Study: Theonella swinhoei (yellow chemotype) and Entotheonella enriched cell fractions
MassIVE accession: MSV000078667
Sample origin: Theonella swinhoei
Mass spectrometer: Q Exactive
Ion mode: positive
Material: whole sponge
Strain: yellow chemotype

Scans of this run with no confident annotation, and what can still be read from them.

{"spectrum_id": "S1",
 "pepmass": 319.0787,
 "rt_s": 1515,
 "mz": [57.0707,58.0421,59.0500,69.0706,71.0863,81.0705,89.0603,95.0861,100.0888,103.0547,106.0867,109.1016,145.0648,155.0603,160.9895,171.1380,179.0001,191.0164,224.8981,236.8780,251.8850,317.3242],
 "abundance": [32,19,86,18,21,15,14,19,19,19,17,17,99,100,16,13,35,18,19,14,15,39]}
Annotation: Small ions: 109.1016 C8H13+, 106.0867 C4H12NO2+, 103.0547 C8H7+, 95.0861 C7H11+, 89.0603 C4H9O2+, 81.0705 C6H9+, 71.0863 C5H11+, 69.0706 C5H9+, 59.0500 C3H7O+, 57.0707 C4H9+.

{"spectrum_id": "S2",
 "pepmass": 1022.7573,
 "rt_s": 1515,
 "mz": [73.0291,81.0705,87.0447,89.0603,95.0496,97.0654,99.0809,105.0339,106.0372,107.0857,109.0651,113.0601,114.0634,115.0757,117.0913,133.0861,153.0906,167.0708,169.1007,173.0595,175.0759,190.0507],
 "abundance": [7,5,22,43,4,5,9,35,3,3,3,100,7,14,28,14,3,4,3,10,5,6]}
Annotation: Small ions: 117.0913 C6H13O2+, 115.0757 C6H11O2+, 113.0601 C6H9O2+, 99.0809 C6H11O+, 97.0654 C6H9O+, 89.0603 C4H9O2+, 87.0447 C4H7O2+, 73.0291 C3H5O2+.

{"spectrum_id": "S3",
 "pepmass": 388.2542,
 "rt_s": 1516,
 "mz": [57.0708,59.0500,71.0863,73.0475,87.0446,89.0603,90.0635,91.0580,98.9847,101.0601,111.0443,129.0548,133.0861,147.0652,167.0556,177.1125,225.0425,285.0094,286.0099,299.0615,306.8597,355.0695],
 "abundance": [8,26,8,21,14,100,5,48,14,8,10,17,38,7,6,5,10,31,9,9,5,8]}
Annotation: Small ions: 111.0443 C6H7O2+, 101.0601 C5H9O2+, 89.0603 C4H9O2+, 87.0446 C4H7O2+, 71.0863 C5H11+, 59.0500 C3H7O+.

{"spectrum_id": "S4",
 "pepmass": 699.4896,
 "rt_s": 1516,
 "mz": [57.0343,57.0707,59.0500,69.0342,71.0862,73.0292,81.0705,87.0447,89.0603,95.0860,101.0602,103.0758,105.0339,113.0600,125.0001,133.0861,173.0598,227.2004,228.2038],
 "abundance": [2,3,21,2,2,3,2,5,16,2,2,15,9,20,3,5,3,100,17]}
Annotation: Small ions: 113.0600 C6H9O2+, 103.0758 C5H11O2+, 89.0603 C4H9O2+, 59.0500 C3H7O+.

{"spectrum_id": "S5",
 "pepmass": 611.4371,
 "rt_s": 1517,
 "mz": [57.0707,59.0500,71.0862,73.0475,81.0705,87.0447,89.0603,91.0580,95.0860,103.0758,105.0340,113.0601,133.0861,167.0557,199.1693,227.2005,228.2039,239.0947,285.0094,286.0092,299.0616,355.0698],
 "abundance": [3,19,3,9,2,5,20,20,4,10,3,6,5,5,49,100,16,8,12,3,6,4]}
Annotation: Small ions: 113.0601 C6H9O2+, 103.0758 C5H11O2+, 89.0603 C4H9O2+, 59.0500 C3H7O+.

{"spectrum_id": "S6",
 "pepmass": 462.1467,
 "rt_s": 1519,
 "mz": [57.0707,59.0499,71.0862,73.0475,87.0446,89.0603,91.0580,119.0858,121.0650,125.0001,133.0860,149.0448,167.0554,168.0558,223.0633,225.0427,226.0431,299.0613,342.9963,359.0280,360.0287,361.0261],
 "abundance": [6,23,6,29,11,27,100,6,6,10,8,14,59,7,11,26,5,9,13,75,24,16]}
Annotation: Reads as siloxane background ion. Estimated probability 0.95.

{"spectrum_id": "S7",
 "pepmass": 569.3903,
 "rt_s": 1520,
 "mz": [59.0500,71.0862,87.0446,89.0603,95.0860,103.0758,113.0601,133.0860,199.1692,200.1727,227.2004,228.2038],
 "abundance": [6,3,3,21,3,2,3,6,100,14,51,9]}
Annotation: Small ions: 89.0603 C4H9O2+, 59.0500 C3H7O+.

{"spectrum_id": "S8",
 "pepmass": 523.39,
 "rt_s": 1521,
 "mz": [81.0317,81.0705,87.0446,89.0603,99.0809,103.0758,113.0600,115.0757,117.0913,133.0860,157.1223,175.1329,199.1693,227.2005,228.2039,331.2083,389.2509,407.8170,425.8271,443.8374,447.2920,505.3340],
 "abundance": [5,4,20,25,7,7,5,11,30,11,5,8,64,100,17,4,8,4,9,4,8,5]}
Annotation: Small ions: 117.0913 C6H13O2+, 115.0757 C6H11O2+, 113.0600 C6H9O2+, 103.0758 C5H11O2+, 99.0809 C6H11O+, 89.0603 C4H9O2+, 87.0446 C4H7O2+.

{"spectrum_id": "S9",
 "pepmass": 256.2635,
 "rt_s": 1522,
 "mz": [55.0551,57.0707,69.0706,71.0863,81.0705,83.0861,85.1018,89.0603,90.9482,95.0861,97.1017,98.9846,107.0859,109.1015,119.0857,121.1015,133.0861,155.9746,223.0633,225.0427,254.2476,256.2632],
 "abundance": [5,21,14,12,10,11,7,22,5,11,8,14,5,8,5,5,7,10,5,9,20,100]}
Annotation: Small ions: 97.1017 C7H13+, 85.1018 C6H13+, 83.0861 C6H11+, 71.0863 C5H11+, 69.0706 C5H9+.

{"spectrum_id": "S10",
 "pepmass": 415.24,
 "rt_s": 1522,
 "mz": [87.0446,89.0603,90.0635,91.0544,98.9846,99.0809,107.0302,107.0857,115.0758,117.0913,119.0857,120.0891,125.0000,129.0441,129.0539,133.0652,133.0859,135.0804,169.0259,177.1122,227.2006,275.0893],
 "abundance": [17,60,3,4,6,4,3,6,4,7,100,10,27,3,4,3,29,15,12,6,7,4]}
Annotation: Small ions: 119.0857 C9H11+, 117.0913 C6H13O2+, 107.0857 C8H11+, 89.0603 C4H9O2+, 87.0446 C4H7O2+.

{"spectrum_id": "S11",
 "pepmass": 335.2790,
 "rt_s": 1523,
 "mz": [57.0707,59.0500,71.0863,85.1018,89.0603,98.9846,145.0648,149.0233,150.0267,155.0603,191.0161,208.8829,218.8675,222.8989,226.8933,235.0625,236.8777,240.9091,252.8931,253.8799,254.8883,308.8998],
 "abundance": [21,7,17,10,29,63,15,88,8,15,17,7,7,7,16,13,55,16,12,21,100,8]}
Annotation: Small ions: 89.0603 C4H9O2+, 85.1018 C6H13+, 71.0863 C5H11+, 59.0500 C3H7O+.

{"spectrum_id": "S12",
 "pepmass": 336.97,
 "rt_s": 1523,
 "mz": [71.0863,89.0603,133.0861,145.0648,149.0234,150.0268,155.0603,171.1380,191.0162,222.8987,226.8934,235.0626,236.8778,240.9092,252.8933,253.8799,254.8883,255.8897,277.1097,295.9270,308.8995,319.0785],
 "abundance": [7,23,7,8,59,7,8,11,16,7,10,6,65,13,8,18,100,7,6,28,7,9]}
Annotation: Small ions: 89.0603 C4H9O2+, 71.0863 C5H11+.

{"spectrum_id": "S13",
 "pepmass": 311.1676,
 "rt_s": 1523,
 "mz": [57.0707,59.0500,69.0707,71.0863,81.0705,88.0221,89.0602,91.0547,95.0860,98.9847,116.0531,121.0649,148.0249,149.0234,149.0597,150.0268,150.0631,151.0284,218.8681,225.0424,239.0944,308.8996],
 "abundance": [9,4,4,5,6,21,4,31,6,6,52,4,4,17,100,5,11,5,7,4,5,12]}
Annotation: Small ions: 95.0860 C7H11+, 91.0547 C7H7+, 81.0705 C6H9+, 71.0863 C5H11+.

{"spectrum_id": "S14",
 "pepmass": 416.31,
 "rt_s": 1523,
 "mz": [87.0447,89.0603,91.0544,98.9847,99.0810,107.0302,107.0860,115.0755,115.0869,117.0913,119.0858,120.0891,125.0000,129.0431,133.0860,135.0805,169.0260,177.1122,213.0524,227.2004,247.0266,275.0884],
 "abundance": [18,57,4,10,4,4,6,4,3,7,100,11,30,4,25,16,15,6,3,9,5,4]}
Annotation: Small ions: 119.0858 C9H11+, 117.0913 C6H13O2+, 107.0860 C8H11+, 89.0603 C4H9O2+, 87.0447 C4H7O2+.

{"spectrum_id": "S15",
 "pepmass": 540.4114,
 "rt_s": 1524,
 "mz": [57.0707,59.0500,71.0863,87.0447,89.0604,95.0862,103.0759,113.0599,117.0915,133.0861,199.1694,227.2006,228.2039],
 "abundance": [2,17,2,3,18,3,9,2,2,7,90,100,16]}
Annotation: Small ions: 103.0759 C5H11O2+, 89.0604 C4H9O2+.
